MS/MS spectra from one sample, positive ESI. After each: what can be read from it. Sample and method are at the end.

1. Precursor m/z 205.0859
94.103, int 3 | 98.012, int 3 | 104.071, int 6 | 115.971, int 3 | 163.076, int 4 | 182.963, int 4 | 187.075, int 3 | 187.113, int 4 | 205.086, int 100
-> Ion formula probably C12H13O3+. A better scan would help confirm this. Retention time: 9.9 min.

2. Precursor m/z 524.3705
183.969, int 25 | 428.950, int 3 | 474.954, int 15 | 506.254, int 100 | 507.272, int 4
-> Composition C26H55NO7P+; not identified further. Much of the strong signal is not assigned to this ion. Retention time: 9.9 min.

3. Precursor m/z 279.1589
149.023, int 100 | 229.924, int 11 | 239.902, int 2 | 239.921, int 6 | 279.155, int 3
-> Likely formula C16H22O4 ([M+H]+, ion C16H23O4+). Likely class: Benzene and substituted derivatives. Estimated probability 0.92. Retention time: 10.0 min.
Assigned peaks: 149.023: C8H5O3+ loss of C8H18O
Chance of each structure for C16H22O4 [M+H]+: Dibutyl phthalate, CCCCOC(=O)c1ccccc1C(=O)OCCCC, p=30% | Diisobutyl phthalate, CC(C)COC(=O)c1ccccc1C(=O)OCC(C)C, p=8% | MEHP, CCCCC(CC)COC(=O)c1ccccc1C(=O)O, p=5% | Octyl hydrogen phthalate, CCCCCCCCOC(=O)c1ccccc1C(=O)O, p=5% | something else, p=52%

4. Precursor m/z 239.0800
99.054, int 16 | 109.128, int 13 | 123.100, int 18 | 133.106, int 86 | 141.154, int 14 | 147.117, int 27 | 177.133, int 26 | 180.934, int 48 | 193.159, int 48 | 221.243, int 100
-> No confident formula. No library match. Retention time: 10.1 min.

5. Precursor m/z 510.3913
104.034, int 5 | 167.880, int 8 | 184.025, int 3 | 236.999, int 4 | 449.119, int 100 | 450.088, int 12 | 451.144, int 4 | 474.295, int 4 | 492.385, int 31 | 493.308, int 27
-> Ion formula probably C26H57NO6P+. Much of the strong signal is not assigned to this ion. Retention time: 10.2 min.

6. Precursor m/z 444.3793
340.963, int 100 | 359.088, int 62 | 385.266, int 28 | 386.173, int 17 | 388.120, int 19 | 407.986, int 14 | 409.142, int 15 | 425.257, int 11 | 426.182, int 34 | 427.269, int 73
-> Likely siloxane background ion. A better scan would help confirm this. Estimated probability 0.93. Retention time: 10.2 min.

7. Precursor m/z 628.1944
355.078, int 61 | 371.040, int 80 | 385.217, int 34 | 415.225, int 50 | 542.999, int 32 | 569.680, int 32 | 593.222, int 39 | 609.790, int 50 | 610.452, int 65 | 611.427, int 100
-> Likely siloxane background ion. A better scan would help confirm this. Estimated probability 0.93. Retention time: 10.2 min.

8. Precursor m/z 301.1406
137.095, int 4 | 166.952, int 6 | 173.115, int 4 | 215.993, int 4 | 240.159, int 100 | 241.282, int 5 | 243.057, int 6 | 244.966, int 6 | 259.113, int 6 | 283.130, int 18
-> Composition C16H22NaO4+; not identified further. Another ion of the same compound would help confirm this. Retention time: 10.3 min.

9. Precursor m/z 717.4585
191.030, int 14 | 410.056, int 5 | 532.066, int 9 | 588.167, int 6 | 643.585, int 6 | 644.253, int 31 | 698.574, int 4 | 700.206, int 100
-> Ion formula probably C42H61N4O6+. A better scan would help confirm this. Much of the strong signal is not assigned to this ion. Retention time: 10.5 min.

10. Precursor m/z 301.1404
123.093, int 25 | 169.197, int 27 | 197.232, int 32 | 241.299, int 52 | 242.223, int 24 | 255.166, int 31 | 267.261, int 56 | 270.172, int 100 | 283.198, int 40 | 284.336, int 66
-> Composition C16H22NaO4+; not identified further. Another ion of the same compound would help confirm this. Retention time: 10.6 min.

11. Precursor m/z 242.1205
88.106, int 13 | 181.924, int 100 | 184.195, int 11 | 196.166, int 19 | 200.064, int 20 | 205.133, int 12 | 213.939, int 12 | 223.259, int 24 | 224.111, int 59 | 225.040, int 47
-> Ion formula probably C12H20NO2S+. A better scan would help confirm this. Much of the strong signal is not assigned to this ion. Retention time: 10.7 min.

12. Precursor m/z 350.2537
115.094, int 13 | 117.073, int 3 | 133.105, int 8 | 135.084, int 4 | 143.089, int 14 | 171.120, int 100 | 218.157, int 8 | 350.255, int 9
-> Tentative formulas, best first: C18H40NOS2+ (79% of fragment height). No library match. Retention time: 10.7 min.

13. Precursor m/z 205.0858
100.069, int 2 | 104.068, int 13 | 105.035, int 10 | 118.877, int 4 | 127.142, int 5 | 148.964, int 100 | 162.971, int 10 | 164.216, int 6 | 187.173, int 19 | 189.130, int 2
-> Ion formula probably C12H13O3+. A better scan would help confirm this. Much of the strong signal is not assigned to this ion. Retention time: 10.8 min.

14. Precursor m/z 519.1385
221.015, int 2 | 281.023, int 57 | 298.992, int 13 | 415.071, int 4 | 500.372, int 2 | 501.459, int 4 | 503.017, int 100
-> Likely siloxane background ion. A better scan would help confirm this. Estimated probability 0.93. Retention time: 11.1 min.

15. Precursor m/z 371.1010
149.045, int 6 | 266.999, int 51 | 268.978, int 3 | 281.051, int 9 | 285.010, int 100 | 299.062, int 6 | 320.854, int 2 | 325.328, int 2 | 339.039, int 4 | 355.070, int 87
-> Likely siloxane background ion. A better scan would help confirm this. Estimated probability 0.93. Retention time: 11.1 min.

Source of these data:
Organism or sample type: Homo sapiens
Instrument: LTQ Velos ETD
Material: blood plasma
Method: LC-MS/MS lipidomics, positive mode
Clinical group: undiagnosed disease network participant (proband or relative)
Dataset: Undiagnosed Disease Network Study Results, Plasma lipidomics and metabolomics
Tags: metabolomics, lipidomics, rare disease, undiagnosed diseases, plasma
